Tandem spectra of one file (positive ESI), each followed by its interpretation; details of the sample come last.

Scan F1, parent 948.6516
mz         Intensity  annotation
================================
948.6476   16         precursor
933.6315   6
932.6248   19         C51H86N3O12+
931.6232   28         C52H87N2O12+
717.9362   4
504.2585   6
489.3005   13
488.2976   100
483.3483   17         C31H47O4+
467.3206   8
466.3164   22
449.3102   4
448.3038   13
432.2964   4
431.2986   9
430.2948   30
414.2843   5
413.2865   24
412.2851   48         C26H38NO3+
337.2528   16         C24H33O+
Which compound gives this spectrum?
[2M+NH4]+ of C26H43NO6; a weak lead is glycocholic acid, CC(CCC(=O)NCC(=O)O)C1CCC2C3C(O)CC4CC(O)CCC4(C)C3CC(O)C12C or something close to it. Likely class: Steroids and steroid derivatives. This ion alone may not settle the call. Estimated probability 0.54. Retention 339 s.

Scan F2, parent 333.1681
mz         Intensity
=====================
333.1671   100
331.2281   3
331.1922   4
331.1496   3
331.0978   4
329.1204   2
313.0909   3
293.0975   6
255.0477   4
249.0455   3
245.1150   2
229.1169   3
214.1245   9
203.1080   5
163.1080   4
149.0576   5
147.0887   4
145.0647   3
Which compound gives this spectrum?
Tentative composition C17H26NaO5+. This ion alone may not settle the call. Retention 342 s.

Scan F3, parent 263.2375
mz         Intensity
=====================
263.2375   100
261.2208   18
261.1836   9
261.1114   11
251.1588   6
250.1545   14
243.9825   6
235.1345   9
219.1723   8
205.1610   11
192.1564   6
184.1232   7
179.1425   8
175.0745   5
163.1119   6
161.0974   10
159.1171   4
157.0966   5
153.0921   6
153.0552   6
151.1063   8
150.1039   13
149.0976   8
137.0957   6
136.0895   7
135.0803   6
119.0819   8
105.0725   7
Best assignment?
Tentative composition C18H31O+. Retention 382 s.

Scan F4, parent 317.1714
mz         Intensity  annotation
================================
317.1717   8          precursor
315.1927   8
315.1582   11
150.0625   15
149.0604   100        C9H9O2+
106.0368   6
105.0319   25         C5H6NaO+
Best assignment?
Tentative composition C17H26NaO4+. This ion alone may not settle the call. Estimated probability 0.76. Retention 387 s.

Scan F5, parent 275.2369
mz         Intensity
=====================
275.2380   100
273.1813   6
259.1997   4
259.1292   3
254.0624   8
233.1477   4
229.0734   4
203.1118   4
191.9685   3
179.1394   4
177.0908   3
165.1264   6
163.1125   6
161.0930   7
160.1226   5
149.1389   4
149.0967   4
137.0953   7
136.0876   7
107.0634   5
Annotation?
Tentative composition C19H31O+. This scan alone may not settle the call. Retention 391 s.

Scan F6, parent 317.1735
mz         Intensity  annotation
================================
317.1736   100        precursor
315.2575   4
315.2307   4
315.1551   10
225.1797   4
221.1185   3          C13H17O3+
151.0709   3
150.0643   12
149.0601   63         C9H9O2+
106.0343   4
105.0337   13         C7H5O+
What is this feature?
Tentative composition C17H26NaO4+. Estimated probability 0.67. Retention 395 s.

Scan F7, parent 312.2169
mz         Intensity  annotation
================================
310.2625   10
296.1912   15
295.1949   16
294.1733   8
293.2115   10
293.1755   10
267.1893   9
255.1216   37
238.1214   13
237.1118   68
230.1971   8
226.2193   8
221.1151   28
219.0943   9
210.1501   8          C12H20NO2+
209.1181   40         C12H17O3+
191.1023   8
188.0784   8
181.1218   18         C11H17O2+
175.1407   8
173.1226   9
163.1082   8
153.0559   17         C8H9O3+
149.0594   100        C9H9O2+
137.0929   13
125.0557   10
105.0784   8
105.0325   33         C7H5O+
Best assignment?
Ion C17H30NO4+, likely [M+NH4]+ of C17H26O4; structure open. Estimated probability 0.73. Retention 397 s.

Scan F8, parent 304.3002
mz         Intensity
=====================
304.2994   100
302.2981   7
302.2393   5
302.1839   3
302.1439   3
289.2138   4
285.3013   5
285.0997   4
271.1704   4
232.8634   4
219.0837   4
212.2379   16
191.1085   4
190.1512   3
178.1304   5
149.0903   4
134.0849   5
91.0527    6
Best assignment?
Ion formula C21H38N+; adduct and structure open. Retention 442 s.

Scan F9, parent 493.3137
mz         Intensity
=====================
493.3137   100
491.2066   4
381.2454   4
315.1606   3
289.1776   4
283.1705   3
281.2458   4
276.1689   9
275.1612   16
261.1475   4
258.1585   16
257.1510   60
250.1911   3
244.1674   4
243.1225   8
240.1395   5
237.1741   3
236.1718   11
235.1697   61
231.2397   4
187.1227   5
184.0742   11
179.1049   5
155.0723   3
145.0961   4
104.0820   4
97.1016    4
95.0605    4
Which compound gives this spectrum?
Low-mass fragments fit 104.0820 C3H10N3O+, 97.1016 C7H13+, 95.0605 C5H7N2+. Retention 449 s.

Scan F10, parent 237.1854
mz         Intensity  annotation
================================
237.1859   100        precursor
235.2037   2
235.1704   28
235.1329   2
225.0665   1
221.2168   1
219.2108   1
215.8392   1
179.1065   3          C11H15O2+
177.1655   2          C13H21+
164.0776   1
163.1110   1          C11H15O+
153.0920   1          C9H13O2+
151.0713   2
139.0774   2
138.0672   2
137.0609   11         C8H9O2+
125.1315   2          C9H17+
125.0585   2
124.0518   15
111.0794   1          C7H11O+
109.1011   2          C8H13+
97.0639    1          C6H9O+
Annotation?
Ion C15H25O2+, likely [M+H]+ of C15H24O2; structure open. Estimated probability 0.74. Retention 464 s.
Structure candidates for C15H24O2 [M+H]+, most likely first: CCCCCCCCCc1cc(=O)cc(C)o1 (in silico), p=0.05; 4-methyl-6-nonylpyran-2-one, CCCCCCCCCc1cc(C)cc(=O)o1, p=0.05; none of these, p=0.90

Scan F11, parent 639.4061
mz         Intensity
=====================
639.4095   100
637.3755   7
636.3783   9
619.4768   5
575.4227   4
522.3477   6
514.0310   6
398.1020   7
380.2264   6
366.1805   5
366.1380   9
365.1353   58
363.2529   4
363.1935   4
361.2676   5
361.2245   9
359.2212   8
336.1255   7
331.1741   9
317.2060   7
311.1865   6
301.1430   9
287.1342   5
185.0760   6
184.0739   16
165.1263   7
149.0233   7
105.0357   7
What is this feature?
Tentative composition C33H60NaO10+. This ion alone may not settle the call. Retention 474 s.

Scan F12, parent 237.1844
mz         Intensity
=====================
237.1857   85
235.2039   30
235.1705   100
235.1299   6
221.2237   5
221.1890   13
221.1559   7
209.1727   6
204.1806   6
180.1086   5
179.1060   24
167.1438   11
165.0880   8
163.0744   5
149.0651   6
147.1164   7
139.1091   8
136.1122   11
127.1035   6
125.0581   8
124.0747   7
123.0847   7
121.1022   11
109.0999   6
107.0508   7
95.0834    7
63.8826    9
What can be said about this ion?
Tentative composition C15H25O2+. Retention 475 s.

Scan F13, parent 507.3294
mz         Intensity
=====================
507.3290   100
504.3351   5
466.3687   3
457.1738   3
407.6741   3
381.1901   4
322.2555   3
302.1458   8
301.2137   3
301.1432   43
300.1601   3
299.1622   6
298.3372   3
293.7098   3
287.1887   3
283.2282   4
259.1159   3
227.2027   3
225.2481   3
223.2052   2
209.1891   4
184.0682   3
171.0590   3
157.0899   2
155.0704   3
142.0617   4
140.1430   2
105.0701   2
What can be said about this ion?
Low-mass fragments fit 140.1430 C9H18N+, 105.0701 C8H9+. Retention 480 s.

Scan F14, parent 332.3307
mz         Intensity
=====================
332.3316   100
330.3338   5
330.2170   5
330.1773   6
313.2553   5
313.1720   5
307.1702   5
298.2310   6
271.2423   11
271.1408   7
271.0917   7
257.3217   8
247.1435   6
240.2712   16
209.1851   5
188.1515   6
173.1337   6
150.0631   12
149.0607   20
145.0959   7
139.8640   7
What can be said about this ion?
Tentative composition C23H42N+. Retention 481 s.

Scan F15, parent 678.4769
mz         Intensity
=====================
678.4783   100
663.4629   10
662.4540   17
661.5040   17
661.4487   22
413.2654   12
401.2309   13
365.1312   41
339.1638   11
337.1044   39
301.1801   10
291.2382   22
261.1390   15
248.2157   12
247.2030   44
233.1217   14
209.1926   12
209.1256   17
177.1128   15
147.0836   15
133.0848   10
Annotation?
Tentative composition C35H68NO11+. Retention 483 s.

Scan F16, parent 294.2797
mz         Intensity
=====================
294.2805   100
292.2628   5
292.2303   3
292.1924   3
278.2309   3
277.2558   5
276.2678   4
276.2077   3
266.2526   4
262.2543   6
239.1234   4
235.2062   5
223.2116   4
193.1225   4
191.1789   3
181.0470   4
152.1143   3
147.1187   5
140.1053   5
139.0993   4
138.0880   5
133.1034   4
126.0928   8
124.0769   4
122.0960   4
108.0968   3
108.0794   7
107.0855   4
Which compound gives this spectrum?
Tentative composition C19H36NO+. Retention 495 s.

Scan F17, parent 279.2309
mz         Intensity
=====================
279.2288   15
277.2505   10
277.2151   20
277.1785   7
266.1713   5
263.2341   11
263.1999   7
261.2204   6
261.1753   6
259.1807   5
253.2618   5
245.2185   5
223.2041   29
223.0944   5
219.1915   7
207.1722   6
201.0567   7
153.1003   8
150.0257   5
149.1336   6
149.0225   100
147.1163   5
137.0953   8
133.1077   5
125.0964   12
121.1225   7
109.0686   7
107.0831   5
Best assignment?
Tentative composition C18H31O2+. The call may need more than this one scan. Some main peaks are unassigned, so the spectrum may be mixed. Retention 497 s.

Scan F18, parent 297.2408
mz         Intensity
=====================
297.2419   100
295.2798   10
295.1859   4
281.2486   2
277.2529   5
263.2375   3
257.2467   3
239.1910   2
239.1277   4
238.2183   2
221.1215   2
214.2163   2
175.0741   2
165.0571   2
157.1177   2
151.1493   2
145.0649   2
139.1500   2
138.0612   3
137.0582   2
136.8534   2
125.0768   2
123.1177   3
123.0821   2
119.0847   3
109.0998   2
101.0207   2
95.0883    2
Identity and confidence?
Tentative composition C18H33O3+. The call may need more than this one scan. Retention 500 s.

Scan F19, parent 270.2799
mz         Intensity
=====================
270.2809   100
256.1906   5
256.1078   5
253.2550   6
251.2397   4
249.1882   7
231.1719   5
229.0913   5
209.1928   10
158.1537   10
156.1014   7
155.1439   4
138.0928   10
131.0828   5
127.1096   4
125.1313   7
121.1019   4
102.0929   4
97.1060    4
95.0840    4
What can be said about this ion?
Tentative composition C17H36NO+. Retention 500 s.

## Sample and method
Source: Tunicata
MS platform: Bruker Maxis qTOF
Preparation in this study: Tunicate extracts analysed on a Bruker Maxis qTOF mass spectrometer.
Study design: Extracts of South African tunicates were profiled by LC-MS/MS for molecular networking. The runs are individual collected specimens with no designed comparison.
Material: tunicate extract
Method: Bruker Maxis qTOF
Setting: South Africa marine collection
Study: South African Tunicate Collection
